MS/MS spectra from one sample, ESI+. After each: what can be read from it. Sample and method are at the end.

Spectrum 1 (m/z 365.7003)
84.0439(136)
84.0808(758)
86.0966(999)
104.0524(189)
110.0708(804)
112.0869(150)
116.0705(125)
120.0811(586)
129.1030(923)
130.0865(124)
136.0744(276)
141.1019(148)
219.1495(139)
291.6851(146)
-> By mass alone: 129.1030 C6H13N2O+, 120.0811 C8H10N+, 116.0705 C5H10NO2+, 112.0869 C5H10N3+, 110.0708 C5H8N3+, 86.0966 C5H12N+, 84.0808 C5H10N+, 84.0439 C4H6NO+. Often a marker: 120.0811 (phenylalanine immonium), 110.0708 (histidine immonium), 86.0966 (leucine or isoleucine immonium); isomers are possible. RT 2.3 min.

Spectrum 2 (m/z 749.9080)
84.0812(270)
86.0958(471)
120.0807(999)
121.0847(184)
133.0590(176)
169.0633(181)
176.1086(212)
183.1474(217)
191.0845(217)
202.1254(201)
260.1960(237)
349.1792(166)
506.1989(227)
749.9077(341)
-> By mass alone: 120.0807 C8H10N+, 86.0958 C5H12N+, 84.0812 C5H10N+. Often a marker: 120.0807 (phenylalanine immonium), 86.0958 (leucine or isoleucine immonium), 84.0812 (lysine or pipecolate immonium); isomers are possible. RT 3.0 min.

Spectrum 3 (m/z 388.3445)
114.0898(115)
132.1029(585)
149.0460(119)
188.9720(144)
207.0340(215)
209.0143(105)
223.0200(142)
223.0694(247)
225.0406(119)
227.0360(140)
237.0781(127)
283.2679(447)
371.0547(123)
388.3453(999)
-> Tentative composition C22H46NO4+. A better scan would help confirm this. RT 5.1 min.

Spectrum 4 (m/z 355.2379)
86.0611(420) C4H8NO+
92.9790(81)
97.0638(131)
115.0547(88) C9H7+
117.0706(461) C9H9+
118.0735(85)
119.0862(309) C9H11+
145.1016(999) C11H13+
158.9816(83)
223.0977(97)
297.0379(261)
303.1459(78)
315.0413(143)
353.1623(76)
-> Tentative composition C22H31N2O2+. (p = 0.54). RT 4.0 min.

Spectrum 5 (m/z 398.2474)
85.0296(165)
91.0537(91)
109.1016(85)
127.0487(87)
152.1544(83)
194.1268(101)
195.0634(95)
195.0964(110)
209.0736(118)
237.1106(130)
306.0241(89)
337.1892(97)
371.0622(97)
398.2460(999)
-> Tentative composition C26H33NNaO+. Another ion of the same compound would help confirm this. RT 6.1 min.

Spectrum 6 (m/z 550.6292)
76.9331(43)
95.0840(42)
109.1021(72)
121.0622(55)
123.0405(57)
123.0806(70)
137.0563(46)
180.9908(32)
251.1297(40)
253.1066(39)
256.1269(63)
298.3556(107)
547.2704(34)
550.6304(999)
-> Tentative composition C38H80N+. RT 9.0 min.

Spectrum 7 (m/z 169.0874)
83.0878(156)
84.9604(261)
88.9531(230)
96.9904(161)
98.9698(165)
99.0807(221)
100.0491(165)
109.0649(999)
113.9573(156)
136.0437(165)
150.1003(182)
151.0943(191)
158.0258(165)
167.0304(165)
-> Precursor loses C3H2O3 to 83.0878. RT 5.0 min.

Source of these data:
Organism: Eggerthella lenta
Acquired on: maXis
Preparation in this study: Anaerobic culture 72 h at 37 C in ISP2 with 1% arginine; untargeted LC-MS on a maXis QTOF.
This injection: time: 72 h; medium: ISP2 with 1% arginine; setting: anaerobic, 37 C; strain: CC82BHI2; method: maXis
Project: UCSF E lenta cultures of 30 isolates
Tags: culture
